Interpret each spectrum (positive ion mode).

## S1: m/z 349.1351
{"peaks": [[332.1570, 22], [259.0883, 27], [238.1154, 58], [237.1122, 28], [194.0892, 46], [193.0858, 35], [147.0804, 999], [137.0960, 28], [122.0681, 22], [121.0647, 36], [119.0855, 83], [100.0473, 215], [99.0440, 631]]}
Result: Best ion formula, uncertain: C22H22O2P+. Observed at 294 s.

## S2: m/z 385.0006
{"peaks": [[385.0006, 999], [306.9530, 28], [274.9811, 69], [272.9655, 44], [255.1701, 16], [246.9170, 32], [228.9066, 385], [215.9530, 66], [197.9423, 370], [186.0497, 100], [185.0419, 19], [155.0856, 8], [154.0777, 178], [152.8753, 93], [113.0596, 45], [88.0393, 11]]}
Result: Reads as inorganic or metal-containing ion. Observed at 295 s.

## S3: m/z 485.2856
{"peaks": [[449.1934, 43], [255.1702, 71, "C13H23N2O3+"], [127.0752, 821, "C7H11O2+"], [113.0596, 999, "C6H9O2+"]]}
Result: [M+H]+ of C24H40N2O8; a weak lead is C=C(C)C(=O)OCCOC(=O)NCC(C)CC(C)(C)CCNC(=O)OCCOC(=O)C1CC1C or something close to it. Likely class: Carboxylic acids and derivatives. Observed at 295 s.

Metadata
Organism or sample type: Homo sapiens
Acquired on: Q Exactive
Run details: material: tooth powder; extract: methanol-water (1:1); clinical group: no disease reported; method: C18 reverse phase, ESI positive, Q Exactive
Study: phase2 1000 teeth
